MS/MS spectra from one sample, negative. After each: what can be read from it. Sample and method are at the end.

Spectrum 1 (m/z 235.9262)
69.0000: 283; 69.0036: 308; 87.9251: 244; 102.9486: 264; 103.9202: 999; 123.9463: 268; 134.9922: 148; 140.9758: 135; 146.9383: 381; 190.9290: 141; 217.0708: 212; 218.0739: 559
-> Reads as inorganic or metal-containing ion. Elutes at 10.2 min. Energy setting: 30.

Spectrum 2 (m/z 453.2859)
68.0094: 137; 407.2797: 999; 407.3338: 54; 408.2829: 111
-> The ion is C25H41O7-. Class: Steroids and steroid derivatives. A better scan would help confirm this. Elutes at 10.6 min. Energy setting: 30.
Fragment ions: 407.2797 C24H39O5- (CH2O2 lost)

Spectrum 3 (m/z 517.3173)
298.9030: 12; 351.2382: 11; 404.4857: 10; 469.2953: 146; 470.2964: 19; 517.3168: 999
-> Ion formula probably C30H45O7-. Elutes at 9.9 min. Energy setting: 30.
Fragment ions: 517.3168 precursor; 469.2953 C29H41O5- (CH4O2 lost); 351.2382 C17H35O7-

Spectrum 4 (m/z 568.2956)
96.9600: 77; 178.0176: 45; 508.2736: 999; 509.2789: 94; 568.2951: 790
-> Ion formula probably C29H46NO8S-. Elutes at 10.9 min. Energy setting: 30.
Fragment ions: 568.2951 precursor; 508.2736 C27H42NO6S- (C2H4O2 lost); 178.0176 C5H8NO4S-; 96.9600 HO4S-

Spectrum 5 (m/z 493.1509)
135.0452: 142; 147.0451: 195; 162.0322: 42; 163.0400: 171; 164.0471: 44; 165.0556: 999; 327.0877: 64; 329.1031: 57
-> Tentatively OCC=Cc1ccc2c(c1)OC(CO)C(c1ccc3c(c1)OC(c1ccc(O)c(O)c1)C(CO)O3)O2 or a related isomer (C27H26O9, [M-H]-). Class: Benzodioxanes. Elutes at 10.0 min. Energy setting: 30.
Ranked candidates for C27H26O9 [M-H]-: 10% OCC=Cc1ccc2c(c1)OC(c1ccc3c(c1)OC(CO)C(c1ccc(O)c(O)c1)O3)C(CO)O2; 8% OCC=Cc1ccc2c(c1)OC(CO)C(c1ccc3c(c1)OC(CO)C(c1ccc(O)c(O)c1)O3)O2; 6% OCC=Cc1ccc2c(c1)OC(CO)C(c1ccc3c(c1)OC(c1ccc(O)c(O)c1)C(CO)O3)O2; 6% OCC=Cc1ccc2c(c1)OC(c1ccc3c(c1)OC(c1ccc(O)c(O)c1)C(CO)O3)C(CO)O2; 70% something else
Fragment ions: 329.1031 C18H17O6-; 327.0877 C18H15O6-; 165.0556 C9H9O3-; 163.0400 C9H7O3-; 147.0451 C9H7O2-; 135.0452 C8H7O2-

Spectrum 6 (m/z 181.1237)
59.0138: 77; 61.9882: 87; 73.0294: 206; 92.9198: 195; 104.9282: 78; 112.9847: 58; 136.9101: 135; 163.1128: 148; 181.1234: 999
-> The ion is C11H17O2-. Elutes at 10.2 min. Energy setting: 30.

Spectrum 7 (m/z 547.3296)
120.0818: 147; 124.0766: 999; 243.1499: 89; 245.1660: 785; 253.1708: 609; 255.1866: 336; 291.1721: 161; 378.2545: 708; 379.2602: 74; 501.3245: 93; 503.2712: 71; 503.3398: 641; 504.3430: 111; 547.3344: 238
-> Ranked ion formulas (unconfirmed): C32H43N4O4- (88% of fragment height). Precursor loses CO2 to 503.3398. Elutes at 10.9 min. Energy setting: 30.

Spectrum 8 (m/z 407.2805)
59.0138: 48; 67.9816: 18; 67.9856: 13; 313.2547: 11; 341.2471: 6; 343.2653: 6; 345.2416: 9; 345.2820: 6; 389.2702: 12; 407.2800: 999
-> The ion is C24H39O5-. Elutes at 10.3 min. Energy setting: 30.

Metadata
MS platform: Thermo Scientific Q Exactive Plus
